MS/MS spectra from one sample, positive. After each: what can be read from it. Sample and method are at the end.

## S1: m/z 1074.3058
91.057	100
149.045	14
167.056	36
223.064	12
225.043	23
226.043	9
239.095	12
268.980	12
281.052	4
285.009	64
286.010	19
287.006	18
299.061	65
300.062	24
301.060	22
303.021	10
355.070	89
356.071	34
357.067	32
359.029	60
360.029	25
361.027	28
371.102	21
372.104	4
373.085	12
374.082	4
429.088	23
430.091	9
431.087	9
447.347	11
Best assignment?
Reads as siloxane background ion. Estimated probability 0.95. Retention time: 731 s.

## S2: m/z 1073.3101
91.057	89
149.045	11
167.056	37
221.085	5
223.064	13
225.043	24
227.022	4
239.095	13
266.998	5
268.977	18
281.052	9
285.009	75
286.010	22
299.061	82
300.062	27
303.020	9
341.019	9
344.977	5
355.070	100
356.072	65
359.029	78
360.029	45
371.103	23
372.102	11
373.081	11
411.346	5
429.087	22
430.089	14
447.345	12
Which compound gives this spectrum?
Reads as siloxane background ion. Estimated probability 0.95. Retention time: 729 s.

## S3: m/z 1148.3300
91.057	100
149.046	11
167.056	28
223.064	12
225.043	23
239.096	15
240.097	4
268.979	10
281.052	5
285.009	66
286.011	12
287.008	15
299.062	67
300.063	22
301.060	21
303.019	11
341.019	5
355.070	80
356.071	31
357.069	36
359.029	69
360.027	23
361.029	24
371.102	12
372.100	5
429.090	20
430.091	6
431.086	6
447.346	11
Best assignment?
Reads as siloxane background ion. Estimated probability 0.95. Retention time: 757 s.

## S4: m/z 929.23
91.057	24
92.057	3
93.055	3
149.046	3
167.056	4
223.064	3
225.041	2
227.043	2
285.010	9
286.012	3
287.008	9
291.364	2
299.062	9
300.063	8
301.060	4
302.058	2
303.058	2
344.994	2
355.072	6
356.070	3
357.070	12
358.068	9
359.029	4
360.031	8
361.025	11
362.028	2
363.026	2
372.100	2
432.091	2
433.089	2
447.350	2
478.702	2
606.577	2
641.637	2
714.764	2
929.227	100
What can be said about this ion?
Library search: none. No confident formula. Small ions: 93.055 C3H9O3+. Retention time: 732 s.

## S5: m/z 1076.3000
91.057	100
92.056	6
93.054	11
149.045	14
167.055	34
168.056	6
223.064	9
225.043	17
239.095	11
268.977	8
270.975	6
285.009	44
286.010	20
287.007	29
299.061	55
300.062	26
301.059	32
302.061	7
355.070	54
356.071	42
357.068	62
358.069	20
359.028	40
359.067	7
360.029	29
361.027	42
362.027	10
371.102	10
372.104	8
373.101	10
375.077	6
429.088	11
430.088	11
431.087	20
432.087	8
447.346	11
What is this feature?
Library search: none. No confident formula. Small ions: 168.056 C10H6N3+, 93.054 C3H9O3+. Retention time: 779 s.

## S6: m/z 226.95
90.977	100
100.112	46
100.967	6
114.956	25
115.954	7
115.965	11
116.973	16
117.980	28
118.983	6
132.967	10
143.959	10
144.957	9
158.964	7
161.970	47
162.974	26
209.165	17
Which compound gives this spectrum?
Reads as inorganic or metal-containing ion. Estimated probability 0.80. Retention time: 786 s.

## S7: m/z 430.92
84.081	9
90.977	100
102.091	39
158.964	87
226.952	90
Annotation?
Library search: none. No confident formula. Small ions: 102.091 C5H12NO+, 84.081 C5H10N+. Retention time: 785 s.

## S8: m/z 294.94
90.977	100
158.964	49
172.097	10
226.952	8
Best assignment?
Reads as inorganic or metal-containing ion. Estimated probability 0.80. Retention time: 753 s.

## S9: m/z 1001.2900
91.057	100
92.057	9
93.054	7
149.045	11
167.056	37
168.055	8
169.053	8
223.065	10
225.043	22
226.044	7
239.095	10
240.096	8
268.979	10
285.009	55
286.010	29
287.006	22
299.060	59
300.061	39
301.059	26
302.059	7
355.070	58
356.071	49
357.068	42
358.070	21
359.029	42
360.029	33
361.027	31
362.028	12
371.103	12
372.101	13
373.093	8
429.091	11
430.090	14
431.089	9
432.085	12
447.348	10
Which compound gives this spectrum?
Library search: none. No confident formula. Small ions: 168.055 C10H6N3+, 93.054 C3H9O3+. Retention time: 730 s.

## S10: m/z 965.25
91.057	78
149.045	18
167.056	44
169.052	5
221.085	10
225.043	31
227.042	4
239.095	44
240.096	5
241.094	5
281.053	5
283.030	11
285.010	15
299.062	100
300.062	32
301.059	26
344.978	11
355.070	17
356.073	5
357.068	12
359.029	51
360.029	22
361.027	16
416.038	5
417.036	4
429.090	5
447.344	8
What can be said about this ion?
Reads as siloxane background ion. Estimated probability 0.95. Retention time: 781 s.

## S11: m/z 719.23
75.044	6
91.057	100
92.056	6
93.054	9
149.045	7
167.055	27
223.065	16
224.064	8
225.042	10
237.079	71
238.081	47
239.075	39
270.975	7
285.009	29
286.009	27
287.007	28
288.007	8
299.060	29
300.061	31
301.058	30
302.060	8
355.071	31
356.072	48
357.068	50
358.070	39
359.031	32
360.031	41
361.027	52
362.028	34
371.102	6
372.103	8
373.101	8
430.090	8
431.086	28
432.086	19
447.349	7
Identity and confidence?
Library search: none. No confident formula. Small ions: 93.054 C3H9O3+, 75.044 C3H7O2+. Retention time: 729 s.

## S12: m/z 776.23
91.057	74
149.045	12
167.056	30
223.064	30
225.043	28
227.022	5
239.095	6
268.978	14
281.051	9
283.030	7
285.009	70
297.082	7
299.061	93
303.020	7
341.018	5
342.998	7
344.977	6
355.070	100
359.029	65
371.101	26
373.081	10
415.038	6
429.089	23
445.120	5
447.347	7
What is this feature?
Reads as siloxane background ion. Estimated probability 0.95. Retention time: 745 s.

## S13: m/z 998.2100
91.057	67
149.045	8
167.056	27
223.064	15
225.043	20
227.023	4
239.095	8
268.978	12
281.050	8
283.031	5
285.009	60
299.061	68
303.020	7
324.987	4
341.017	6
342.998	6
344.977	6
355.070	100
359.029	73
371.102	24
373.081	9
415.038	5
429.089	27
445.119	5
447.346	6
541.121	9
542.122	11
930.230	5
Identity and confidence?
Reads as siloxane background ion. Estimated probability 0.95. Retention time: 765 s.

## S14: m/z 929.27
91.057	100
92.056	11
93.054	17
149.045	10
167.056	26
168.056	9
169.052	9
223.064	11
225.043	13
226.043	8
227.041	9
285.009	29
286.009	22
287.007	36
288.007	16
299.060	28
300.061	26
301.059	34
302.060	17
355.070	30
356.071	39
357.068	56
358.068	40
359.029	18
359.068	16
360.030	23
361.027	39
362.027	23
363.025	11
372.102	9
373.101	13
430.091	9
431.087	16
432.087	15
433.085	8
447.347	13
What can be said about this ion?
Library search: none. No confident formula. Small ions: 168.056 C10H6N3+, 93.054 C3H9O3+. Retention time: 762 s.

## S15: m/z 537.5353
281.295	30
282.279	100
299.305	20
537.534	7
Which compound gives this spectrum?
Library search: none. No confident formula. Retention time: 770 s.

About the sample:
Source given for the study: environmental samples
Instrument: Q Exactive
Preparation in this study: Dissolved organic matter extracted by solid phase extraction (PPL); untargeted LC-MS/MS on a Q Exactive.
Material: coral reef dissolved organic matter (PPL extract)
Extract: solid phase extraction PPL
Setting: coral reef incubation experiment
Data set: Coral reef DOM - REACTOME Hawaii 2017
Repository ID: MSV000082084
